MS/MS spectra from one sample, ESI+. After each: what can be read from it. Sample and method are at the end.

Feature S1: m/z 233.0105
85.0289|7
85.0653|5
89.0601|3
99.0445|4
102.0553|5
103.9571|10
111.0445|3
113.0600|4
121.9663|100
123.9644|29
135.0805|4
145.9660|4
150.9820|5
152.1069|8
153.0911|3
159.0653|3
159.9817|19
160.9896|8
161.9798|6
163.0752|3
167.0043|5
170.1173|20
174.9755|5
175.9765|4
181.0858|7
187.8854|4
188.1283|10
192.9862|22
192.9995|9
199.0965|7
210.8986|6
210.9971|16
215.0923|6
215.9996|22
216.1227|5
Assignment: By mass alone: 85.0289 C4H5O2+. Eluted at 49 s.

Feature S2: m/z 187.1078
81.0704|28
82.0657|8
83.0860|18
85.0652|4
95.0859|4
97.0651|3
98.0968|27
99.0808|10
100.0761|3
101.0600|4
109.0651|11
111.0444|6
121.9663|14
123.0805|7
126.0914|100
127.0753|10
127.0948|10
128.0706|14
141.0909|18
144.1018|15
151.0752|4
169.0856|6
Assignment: C8H15N2O3+; most likely C8H14N2O3 as [M+H]+. No structure assigned. (p = 0.79). Eluted at 52 s.
Peak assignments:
- 81.0704 = C6H9+ (loss of C2H6N2O3)
- 82.0657 = C5H8N+ (loss of C3H7NO3)
- 83.0860 = C6H11+ (loss of C2H4N2O3)
- 95.0859 = C7H11+ (loss of CH4N2O3)
- 98.0968 = C6H12N+ (loss of C2H3NO3)
- 99.0808 = C6H11O+ (loss of C2H4N2O2)
- 109.0651 = C7H9O+ (loss of CH6N2O2)
- 111.0444 = C6H7O2+ (loss of C2H8N2O)
- 126.0914 = C7H12NO+ (loss of CH3NO2)
- 127.0753 = C7H11O2+ (loss of CH4N2O)
- 128.0706 = C6H10NO2+ (loss of C2H5NO)
- 144.1018 = C7H14NO2+ (loss of HNCO)

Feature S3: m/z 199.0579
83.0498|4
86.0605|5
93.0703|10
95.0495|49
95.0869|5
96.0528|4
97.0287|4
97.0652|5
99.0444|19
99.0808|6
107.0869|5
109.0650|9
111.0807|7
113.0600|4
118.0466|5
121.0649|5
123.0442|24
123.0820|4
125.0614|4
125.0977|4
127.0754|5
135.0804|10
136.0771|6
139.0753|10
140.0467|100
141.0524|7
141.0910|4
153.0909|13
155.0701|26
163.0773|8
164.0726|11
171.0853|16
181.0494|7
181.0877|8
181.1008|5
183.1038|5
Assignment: Formula candidates: C7H12NaO5+ 0.12. By mass alone: 99.0808 C6H11O+, 99.0444 C5H7O2+. Eluted at 60 s.

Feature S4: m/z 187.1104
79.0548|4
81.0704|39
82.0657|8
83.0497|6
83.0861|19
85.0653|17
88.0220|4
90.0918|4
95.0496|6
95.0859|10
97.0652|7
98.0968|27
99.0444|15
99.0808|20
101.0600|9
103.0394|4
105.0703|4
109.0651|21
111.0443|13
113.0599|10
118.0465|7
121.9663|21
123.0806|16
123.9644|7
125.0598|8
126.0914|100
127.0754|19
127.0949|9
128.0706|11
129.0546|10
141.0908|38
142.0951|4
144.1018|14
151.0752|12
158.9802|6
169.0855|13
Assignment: Mass differences fit C6H6 to 109.0651. By mass alone: 123.0806 C8H11O+, 109.0651 C7H9O+, 99.0808 C6H11O+, 97.0652 C6H9O+, 95.0859 C7H11+, 95.0496 C6H7O+, 85.0653 C5H9O+, 83.0861 C6H11+, 83.0497 C5H7O+, 81.0704 C6H9+. Eluted at 58 s.

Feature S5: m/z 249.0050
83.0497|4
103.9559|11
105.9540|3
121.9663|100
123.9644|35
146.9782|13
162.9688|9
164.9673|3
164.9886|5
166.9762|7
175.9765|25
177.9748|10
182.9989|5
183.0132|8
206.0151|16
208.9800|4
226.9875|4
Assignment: Likely inorganic or metal-containing ion. (p = 0.65). Eluted at 55 s.

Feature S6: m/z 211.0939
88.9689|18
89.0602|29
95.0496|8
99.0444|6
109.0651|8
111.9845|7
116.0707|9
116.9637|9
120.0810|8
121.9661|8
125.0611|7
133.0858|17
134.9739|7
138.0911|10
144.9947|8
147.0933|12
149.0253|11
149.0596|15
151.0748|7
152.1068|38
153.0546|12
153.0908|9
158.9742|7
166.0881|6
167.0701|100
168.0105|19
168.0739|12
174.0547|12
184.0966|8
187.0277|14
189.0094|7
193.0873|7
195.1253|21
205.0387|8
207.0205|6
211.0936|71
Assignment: Tentative composition C9H16NaO4+. Eluted at 46 s.

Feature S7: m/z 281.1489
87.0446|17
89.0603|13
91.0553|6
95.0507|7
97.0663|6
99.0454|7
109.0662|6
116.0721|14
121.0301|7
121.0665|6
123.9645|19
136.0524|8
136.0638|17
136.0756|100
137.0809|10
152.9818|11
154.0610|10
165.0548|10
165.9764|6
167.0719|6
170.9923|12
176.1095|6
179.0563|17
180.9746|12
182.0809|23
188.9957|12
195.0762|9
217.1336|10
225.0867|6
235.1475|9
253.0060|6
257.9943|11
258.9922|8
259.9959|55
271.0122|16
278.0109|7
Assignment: C14H21N2O4+; most likely C14H20N2O4 as [M+H]+. No structure assigned. (p = 0.79). Eluted at 42 s.
Peak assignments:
- 87.0446 = C4H7O2+ (loss of C10H14N2O2)
- 91.0553 = C7H7+ (loss of C7H14N2O4)
- 136.0638 = C7H8N2O+•
- 136.0756 = C8H10NO+ (loss of C6H11NO3)
- 165.0548 = C9H9O3+ (loss of C5H12N2O)
- 182.0809 = C9H12NO3+ (loss of C5H9NO)
- 195.0762 = C9H11N2O3+ (loss of C5H10O)
- 217.1336 = C13H17N2O+ (loss of CH2O2 + H2O)
- 225.0867 = C10H13N2O4+ (loss of C4H8)

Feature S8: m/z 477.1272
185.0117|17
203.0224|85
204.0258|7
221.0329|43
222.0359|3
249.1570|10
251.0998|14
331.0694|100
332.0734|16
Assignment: Likely metal adduct ion. (p = 0.73). Eluted at 54 s.

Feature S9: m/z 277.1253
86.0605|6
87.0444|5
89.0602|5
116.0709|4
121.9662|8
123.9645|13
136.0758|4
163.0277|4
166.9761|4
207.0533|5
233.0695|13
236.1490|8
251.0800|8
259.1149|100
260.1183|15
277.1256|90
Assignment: Formula candidates: C16H21O2S+ 0.12. Mass differences fit H2O to 259.1149. By mass alone: 87.0444 C4H7O2+. Eluted at 41 s.

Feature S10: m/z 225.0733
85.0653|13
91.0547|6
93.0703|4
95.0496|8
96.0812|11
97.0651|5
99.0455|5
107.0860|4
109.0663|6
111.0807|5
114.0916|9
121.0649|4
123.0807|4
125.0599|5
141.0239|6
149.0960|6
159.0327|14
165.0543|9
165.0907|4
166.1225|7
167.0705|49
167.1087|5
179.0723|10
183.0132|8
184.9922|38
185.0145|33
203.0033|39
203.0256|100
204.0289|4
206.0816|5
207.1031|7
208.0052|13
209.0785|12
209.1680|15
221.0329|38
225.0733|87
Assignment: The ion is C9H14NaO5+. This ion alone may not settle the call. Some main peaks are unassigned, so the spectrum may be mixed. Eluted at 55 s.

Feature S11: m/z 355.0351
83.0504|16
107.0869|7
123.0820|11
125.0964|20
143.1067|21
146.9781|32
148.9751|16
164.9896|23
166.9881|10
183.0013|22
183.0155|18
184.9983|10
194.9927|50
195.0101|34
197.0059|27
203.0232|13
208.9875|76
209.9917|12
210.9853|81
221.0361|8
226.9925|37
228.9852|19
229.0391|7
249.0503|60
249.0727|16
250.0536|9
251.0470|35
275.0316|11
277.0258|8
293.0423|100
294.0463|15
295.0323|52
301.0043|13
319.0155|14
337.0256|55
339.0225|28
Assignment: Formula candidates: C11H16ClN2O7S+ 0.23. Mass differences fit H2O to 337.0256, 2 H2O to 319.0155, 3 H2O to 301.0043. By mass alone: 143.1067 C8H15O2+, 125.0964 C8H13O+. Eluted at 57 s.

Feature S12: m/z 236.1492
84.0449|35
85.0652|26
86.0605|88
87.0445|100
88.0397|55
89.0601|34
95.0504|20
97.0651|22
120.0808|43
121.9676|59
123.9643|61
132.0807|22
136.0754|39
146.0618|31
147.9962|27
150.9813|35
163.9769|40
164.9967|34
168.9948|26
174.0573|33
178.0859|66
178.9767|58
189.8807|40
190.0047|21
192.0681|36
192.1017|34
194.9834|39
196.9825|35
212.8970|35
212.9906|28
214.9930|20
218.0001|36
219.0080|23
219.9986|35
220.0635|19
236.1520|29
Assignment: Tentative composition C10H22NO5+. Some main peaks are unassigned, so the spectrum may be mixed. Eluted at 44 s.

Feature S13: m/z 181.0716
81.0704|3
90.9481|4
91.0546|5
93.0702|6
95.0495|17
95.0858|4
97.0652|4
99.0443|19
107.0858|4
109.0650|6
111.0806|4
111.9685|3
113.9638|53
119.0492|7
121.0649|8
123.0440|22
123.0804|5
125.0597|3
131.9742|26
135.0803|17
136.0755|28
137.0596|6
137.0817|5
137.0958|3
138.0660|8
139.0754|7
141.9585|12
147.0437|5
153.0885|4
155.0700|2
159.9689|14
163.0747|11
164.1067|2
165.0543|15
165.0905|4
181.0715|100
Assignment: Tentative composition C7H9N4O2+. Eluted at 46 s.

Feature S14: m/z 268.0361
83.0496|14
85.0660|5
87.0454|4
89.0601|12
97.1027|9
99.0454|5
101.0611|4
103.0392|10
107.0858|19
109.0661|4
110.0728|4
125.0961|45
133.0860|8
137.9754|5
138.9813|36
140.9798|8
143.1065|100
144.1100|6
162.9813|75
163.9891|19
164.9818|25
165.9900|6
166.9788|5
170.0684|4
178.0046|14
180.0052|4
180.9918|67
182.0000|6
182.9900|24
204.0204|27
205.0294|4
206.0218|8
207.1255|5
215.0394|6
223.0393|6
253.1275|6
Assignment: Mass differences fit CH2O2 + H2O to 204.0204. By mass alone: 103.0392 C4H7O3+, 83.0496 C5H7O+. Eluted at 61 s.

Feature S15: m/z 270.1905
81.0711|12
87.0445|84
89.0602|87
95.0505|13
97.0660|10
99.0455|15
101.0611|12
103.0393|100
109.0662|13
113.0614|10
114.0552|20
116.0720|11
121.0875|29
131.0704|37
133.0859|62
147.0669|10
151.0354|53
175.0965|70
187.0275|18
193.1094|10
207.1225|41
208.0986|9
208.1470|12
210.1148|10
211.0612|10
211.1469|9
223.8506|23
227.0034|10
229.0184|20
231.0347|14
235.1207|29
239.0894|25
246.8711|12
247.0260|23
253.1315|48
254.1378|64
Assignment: C11H28NO6+; most likely C11H24O6 as [M+NH4]+. No structure assigned. (p = 0.76). Eluted at 49 s.
Peak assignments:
- 87.0445 = C4H7O2+ (loss of C7H21NO4)
- 89.0602 = C4H9O2+ (loss of C7H19NO4)
- 103.0393 = C4H7O3+ (loss of C7H21NO3)
- 131.0704 = C6H11O3+ (loss of C5H17NO3)
- 133.0859 = C6H13O3+ (loss of C5H15NO3)
- 175.0965 = C8H15O4+ (loss of C3H13NO2)
- 207.1225 = C9H19O5+ (loss of C2H9NO)

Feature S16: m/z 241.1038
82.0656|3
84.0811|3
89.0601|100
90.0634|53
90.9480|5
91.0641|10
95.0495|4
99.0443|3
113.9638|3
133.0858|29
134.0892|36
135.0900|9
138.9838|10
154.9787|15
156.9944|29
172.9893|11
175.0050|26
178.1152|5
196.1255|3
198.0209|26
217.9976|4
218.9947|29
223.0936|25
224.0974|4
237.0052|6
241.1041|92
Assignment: Mass differences fit H2O to 223.0936. By mass alone: 133.0858 C6H13O3+, 89.0601 C4H9O2+. Often a marker: 133.0858 (polyethylene glycol unit), 89.0601 (polyethylene glycol unit); isomers are possible. Eluted at 59 s.

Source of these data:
Source given for the study: environmental samples
Instrument: Q Exactive
Preparation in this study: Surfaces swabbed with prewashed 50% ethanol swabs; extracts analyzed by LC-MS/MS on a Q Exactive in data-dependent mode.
Material: surface swab
Setting: roommates apartment
Extract: 50% ethanol swab
Dataset: MS Human Habitat Group 4
Repository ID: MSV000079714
